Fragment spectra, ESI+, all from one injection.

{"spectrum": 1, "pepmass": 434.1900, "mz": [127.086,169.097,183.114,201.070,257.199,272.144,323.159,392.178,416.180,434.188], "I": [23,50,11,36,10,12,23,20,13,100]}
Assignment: Ion C17H32N5O4S2+, likely [M+H]+ of C17H31N5O4S2; structure open. A better scan would help confirm this. (p = 0.79). Eluted at 1.4 min.
Peak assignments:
- m/z 127.086 C6H11N2O+
- m/z 169.097 C8H13N2O2+
- m/z 392.178 C15H30N5O3S2+ (loss of C2H2O)
- m/z 434.188 C17H32N5O4S2+ (precursor)

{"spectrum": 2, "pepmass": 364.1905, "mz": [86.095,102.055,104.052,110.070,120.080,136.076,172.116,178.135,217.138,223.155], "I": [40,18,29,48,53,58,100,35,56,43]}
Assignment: Low-mass fragments fit 136.076 C8H10NO+, 120.080 C8H10N+, 102.055 C4H8NO2+. Often a marker: 136.076 (tyrosine immonium), 120.080 (phenylalanine immonium); isomers are possible. Eluted at 3.4 min.

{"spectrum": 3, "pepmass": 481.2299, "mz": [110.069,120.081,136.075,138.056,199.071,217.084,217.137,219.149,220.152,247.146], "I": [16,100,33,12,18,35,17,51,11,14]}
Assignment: Ion C22H33N4O8+, likely [M+H]+ of C22H32N4O8; structure open. Likely class: Polypeptides. A better scan would help confirm this. (p = 0.91). Eluted at 3.3 min.
Peak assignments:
- m/z 120.081 C8H10N+
- m/z 136.075 C8H10NO+
- m/z 199.071 C8H11N2O4+
- m/z 217.084 C11H11N3O2+•
- m/z 219.149 C13H19N2O+
- m/z 247.146 C19H19+
Chance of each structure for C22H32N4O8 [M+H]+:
- CC(C)C(NC(=O)C(N)Cc1ccccc1)C(=O)NC(CCC(=O)O)C(=O)NC(CO)C(=O)O (in silico): 15%
- not listed: 85%

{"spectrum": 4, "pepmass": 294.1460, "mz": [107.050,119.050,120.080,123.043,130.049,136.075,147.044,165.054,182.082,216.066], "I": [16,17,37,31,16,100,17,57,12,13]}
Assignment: Tentative composition C14H20N3O4+. (p = 0.67). Eluted at 1.5 min.
Peak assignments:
- m/z 107.050 C7H7O+ (loss of C7H13N3O3)
- m/z 119.050 C8H7O+ (loss of C6H13N3O3)
- m/z 120.080 C8H10N+ (loss of C6H10N2O4)
- m/z 123.043 C7H7O2+ (loss of C7H13N3O2)
- m/z 130.049 C5H8NO3+ (loss of C9H12N2O)
- m/z 136.075 C8H10NO+ (loss of C6H10N2O3)
- m/z 147.044 C9H7O2+ (loss of C5H13N3O2)
- m/z 165.054 C9H9O3+ (loss of C5H11N3O)

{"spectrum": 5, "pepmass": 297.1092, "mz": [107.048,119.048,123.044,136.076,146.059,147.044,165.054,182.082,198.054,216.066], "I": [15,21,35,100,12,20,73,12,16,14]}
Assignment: [M+H]+ of C13H16N2O6; probably Aspartyltyrosine, NC(CC(=O)O)C(=O)NC(Cc1ccc(O)cc1)C(=O)O or a near isomer. Likely class: Carboxylic acids and derivatives. (p = 0.70). Eluted at 1.4 min.
Peak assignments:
- m/z 107.048 C7H7O+ (loss of C6H10N2O5)
- m/z 123.044 C7H7O2+ (loss of C6H10N2O4)
- m/z 136.076 C8H10NO+ (loss of C5H7NO5)
- m/z 146.059 C9H8NO+ (loss of C4H9NO5)
- m/z 147.044 C9H7O2+ (loss of C4H10N2O4)
- m/z 165.054 C9H9O3+ (loss of C4H8N2O3)
- m/z 198.054 C12H8NO2+ (loss of CH9NO4)
Chance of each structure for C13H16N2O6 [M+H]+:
- Aspartyltyrosine, NC(CC(=O)O)C(=O)NC(Cc1ccc(O)cc1)C(=O)O: 70%
- NC(CC(=O)NC(Cc1ccc(O)cc1)C(=O)O)C(=O)O: 4%
- not listed: 26%

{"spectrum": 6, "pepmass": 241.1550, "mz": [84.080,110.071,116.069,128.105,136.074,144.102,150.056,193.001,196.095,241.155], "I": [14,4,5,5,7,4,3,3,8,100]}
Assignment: The ion is C12H21N2O3+. A better scan would help confirm this. Eluted at 1.0 min.

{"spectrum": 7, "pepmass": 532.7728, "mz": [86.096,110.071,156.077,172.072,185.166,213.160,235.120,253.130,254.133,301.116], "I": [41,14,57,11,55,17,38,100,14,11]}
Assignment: Low-mass fragments fit 110.071 C5H8N3+, 86.096 C5H12N+. Often a marker: 86.096 (leucine or isoleucine immonium); isomers are possible. Eluted at 3.5 min.

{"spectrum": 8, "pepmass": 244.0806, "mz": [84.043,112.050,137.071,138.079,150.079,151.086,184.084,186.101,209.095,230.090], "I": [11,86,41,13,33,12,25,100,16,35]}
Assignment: Low-mass fragments fit 151.086 C8H11N2O+, 137.071 C7H9N2O+, 112.050 C4H6N3O+. Eluted at 0.7 min.

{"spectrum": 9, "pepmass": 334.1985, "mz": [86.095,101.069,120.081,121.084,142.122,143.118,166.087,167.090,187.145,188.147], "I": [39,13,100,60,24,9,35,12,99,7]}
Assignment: Tentative composition C14H28N3O6+. This spectrum alone may not be enough to confirm it. (p = 0.64). Eluted at 1.6 min.
Peak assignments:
- m/z 86.095 C5H12N+
- m/z 120.081 C8H10N+
- m/z 142.122 C8H16NO+ (loss of C6H12N2O5)
- m/z 143.118 C7H15N2O+ (loss of C7H13NO5)
Chance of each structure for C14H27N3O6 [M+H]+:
- Thr-Leu-Thr, CC(C)CC(NC(=O)C(N)C(C)O)C(=O)NC(C(=O)O)C(C)O: 11%
- Thr-Ile-Thr, CCC(C)C(NC(=O)C(N)C(C)O)C(=O)NC(C(=O)O)C(C)O: 6%
- not listed: 83%

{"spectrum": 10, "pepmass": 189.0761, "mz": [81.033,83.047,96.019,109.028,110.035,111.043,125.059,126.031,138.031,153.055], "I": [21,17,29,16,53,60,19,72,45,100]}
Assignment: Ion C8H13O5+, likely [M+H]+ of C8H12O5; structure open. (p = 0.88). Eluted at 0.9 min.
Peak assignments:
- m/z 81.033 C5H5O+ (loss of C3H8O4)
- m/z 96.019 C5H4O2+•
- m/z 109.028 C6H5O2+ (loss of C2H8O3)
- m/z 110.035 C6H6O2+•
- m/z 111.043 C6H7O2+ (loss of C2H6O3)
- m/z 125.059 C7H9O2+ (loss of CH2O2 + H2O)
- m/z 126.031 C6H6O3+•
- m/z 138.031 C7H6O3+•
- m/z 153.055 C8H9O3+ (loss of 2 H2O)
Chance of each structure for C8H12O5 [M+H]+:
- COC1=C(OC)C(O)(CO)CC1=O (in silico): 12%
- 4-deoxygadusol, COC1=C(O)CC(O)(CO)CC1=O: 6%
- COC1=C(O)C(=O)CC1C(O)CO: 4%
- not listed: 78%

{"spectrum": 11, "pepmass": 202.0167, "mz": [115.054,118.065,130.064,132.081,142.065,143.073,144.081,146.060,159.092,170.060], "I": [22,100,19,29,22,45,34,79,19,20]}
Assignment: Not annotated. Eluted at 3.1 min.

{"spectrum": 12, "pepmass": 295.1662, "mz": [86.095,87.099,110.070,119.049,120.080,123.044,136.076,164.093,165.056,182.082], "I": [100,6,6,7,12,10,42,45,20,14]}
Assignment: Tentatively H-Leu-Tyr-OH, CC(C)CC(N)C(=O)NC(Cc1ccc(O)cc1)C(=O)O or a related isomer (C15H22N2O4, [M+H]+). Likely class: Carboxylic acids and derivatives. (p = 0.56). Eluted at 3.3 min.
Peak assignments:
- m/z 86.095 C5H12N+
- m/z 119.049 C8H7O+ (loss of C7H16N2O3)
- m/z 120.080 C8H10N+ (loss of C7H13NO4)
- m/z 123.044 C7H7O2+ (loss of C8H16N2O2)
- m/z 136.076 C8H10NO+ (loss of C7H13NO3)
- m/z 164.093 C9H12N2O+•
Chance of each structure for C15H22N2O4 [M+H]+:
- H-Leu-Tyr-OH, CC(C)CC(N)C(=O)NC(Cc1ccc(O)cc1)C(=O)O: 56%
- Ile-Tyr, CCC(C)C(N)C(=O)NC(Cc1ccc(O)cc1)C(=O)O: 9%
- not listed: 35%

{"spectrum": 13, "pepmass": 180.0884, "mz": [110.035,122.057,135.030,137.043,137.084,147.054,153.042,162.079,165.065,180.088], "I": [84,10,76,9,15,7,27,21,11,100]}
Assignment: Tentative composition C7H10N5O+. This spectrum alone may not be enough to confirm it. (p = 0.82). Eluted at 1.4 min.
Peak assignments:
- m/z 110.035 C4H4N3O+ (loss of C3H6N2)
- m/z 135.030 C5H3N4O+ (loss of C2H7N)
- m/z 180.088 C7H10N5O+ (precursor)
Chance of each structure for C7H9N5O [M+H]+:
- CN(C)c1nc2nc[nH]c2c(=O)[nH]1: 37%
- not listed: 63%

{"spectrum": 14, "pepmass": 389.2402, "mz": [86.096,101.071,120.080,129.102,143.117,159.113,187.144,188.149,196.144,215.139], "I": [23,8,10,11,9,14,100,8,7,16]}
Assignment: Ion C17H33N4O6+, likely [M+H]+ of C17H32N4O6; structure open. Eluted at 3.5 min.

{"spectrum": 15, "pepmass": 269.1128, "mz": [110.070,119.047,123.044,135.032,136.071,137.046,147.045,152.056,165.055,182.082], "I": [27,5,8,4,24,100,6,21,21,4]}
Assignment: The ion is C12H17N2O5+. A better scan would help confirm this. Eluted at 1.2 min.

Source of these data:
Sample origin: Kyphosus hawaiiensis
Instrument: maXis
Preparation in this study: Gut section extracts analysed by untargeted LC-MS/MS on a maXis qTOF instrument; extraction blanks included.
Sample metadata: treatment: mixed Sargassum and Gracilaria diet; setting: farmed; material: gut (foregut or midgut)
Data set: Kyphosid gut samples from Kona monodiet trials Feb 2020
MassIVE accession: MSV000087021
